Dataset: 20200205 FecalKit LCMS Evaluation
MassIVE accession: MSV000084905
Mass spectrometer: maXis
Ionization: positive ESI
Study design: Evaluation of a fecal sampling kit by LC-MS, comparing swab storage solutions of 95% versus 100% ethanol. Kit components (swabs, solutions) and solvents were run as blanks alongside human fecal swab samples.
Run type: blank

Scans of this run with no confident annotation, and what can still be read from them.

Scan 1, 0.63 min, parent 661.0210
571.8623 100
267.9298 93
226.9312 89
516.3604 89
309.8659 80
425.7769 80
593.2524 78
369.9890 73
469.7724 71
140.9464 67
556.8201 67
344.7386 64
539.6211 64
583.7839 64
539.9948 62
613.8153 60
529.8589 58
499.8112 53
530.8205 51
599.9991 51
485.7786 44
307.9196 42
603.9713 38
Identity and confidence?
Likely inorganic or metal-containing ion.

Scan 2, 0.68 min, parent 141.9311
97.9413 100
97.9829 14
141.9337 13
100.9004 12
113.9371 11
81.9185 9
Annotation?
Likely inorganic or metal-containing ion.

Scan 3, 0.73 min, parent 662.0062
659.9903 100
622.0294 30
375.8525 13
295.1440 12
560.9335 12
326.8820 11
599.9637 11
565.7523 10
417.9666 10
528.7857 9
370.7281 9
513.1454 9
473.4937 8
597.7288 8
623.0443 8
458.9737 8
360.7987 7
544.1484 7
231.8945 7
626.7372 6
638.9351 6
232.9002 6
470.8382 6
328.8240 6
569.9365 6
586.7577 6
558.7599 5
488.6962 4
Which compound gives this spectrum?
Likely inorganic or metal-containing ion.

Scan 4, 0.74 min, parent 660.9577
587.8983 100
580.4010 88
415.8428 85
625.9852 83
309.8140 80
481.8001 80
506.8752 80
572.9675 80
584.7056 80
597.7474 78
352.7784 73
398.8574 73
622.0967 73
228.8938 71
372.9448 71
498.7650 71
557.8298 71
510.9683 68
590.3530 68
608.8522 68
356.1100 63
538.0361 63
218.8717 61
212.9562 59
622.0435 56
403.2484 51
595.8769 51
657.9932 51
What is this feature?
Likely inorganic or metal-containing ion.

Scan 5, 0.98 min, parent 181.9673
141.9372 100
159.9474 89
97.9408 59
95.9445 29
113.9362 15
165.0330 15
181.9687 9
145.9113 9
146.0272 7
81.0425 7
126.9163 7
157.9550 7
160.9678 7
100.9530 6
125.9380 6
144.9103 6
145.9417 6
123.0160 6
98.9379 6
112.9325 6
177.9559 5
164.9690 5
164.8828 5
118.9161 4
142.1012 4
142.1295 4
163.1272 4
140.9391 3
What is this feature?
Likely inorganic or metal-containing ion.

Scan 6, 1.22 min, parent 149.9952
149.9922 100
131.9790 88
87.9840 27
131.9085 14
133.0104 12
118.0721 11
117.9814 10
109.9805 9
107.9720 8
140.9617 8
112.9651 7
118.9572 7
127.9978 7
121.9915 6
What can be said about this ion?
Likely inorganic or metal-containing ion.

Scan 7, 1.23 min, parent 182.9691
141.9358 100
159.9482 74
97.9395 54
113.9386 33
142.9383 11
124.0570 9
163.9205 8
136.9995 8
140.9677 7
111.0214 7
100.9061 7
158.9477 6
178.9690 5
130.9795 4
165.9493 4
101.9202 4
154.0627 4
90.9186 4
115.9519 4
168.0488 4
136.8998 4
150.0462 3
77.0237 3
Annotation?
Likely inorganic or metal-containing ion.

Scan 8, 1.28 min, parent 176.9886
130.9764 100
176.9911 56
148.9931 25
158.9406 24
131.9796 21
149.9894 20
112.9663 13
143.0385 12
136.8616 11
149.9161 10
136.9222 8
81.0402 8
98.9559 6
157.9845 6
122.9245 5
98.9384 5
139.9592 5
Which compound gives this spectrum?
Likely inorganic or metal-containing ion.

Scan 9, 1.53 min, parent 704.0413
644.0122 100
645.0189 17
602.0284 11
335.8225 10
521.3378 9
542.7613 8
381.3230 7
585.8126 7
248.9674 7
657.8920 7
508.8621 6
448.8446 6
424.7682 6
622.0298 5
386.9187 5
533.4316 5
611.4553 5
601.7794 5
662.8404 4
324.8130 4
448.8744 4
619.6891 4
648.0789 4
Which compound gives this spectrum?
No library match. Tentative formulas, best first: C25H29BrFKNO14+, score 1.00. Under C25H29BrFKNO14+: peaks explained: 645.0189 C23H27BrKO14+, 335.8225 CBrKNO12+.

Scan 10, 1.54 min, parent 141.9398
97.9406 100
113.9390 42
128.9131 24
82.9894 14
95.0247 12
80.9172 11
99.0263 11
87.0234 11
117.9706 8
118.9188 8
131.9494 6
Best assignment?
Likely inorganic or metal-containing ion.

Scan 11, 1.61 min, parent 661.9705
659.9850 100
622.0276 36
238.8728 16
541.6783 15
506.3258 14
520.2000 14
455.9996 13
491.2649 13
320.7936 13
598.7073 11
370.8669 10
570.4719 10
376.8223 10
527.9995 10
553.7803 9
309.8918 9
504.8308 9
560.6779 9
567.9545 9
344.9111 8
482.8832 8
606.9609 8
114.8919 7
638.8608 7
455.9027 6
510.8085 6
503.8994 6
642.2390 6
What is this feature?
Likely inorganic or metal-containing ion.

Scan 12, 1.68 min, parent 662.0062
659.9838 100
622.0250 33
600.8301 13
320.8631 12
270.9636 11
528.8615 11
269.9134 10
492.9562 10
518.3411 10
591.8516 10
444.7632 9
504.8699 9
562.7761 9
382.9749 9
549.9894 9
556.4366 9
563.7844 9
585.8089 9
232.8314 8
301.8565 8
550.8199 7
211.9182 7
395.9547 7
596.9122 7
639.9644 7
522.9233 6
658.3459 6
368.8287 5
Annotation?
Likely inorganic or metal-containing ion.

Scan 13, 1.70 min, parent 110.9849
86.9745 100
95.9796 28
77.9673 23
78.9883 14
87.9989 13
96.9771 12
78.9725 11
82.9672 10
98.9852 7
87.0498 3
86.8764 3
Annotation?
Likely inorganic or metal-containing ion.

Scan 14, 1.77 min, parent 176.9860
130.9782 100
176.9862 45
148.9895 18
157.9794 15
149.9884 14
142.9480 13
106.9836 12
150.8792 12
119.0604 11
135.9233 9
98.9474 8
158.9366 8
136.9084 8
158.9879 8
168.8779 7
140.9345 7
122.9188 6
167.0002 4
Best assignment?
Likely inorganic or metal-containing ion.

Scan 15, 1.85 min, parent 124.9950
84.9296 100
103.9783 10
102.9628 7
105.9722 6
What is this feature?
Likely inorganic or metal-containing ion.

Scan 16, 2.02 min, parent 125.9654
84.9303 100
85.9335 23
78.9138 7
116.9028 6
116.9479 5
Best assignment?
Likely inorganic or metal-containing ion.

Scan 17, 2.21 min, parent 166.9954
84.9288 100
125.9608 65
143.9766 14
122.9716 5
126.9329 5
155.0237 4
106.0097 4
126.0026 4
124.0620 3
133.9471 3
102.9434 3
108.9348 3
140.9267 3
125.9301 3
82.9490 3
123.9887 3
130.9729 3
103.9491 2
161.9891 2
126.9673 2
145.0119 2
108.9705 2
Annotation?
Likely inorganic or metal-containing ion.

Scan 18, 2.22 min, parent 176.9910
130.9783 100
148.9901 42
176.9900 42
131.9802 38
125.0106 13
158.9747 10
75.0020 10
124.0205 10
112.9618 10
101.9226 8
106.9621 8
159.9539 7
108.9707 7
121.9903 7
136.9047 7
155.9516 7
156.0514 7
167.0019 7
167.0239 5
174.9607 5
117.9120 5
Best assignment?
Likely inorganic or metal-containing ion.

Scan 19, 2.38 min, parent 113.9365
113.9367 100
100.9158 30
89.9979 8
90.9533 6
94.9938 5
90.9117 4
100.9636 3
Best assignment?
Likely inorganic or metal-containing ion.
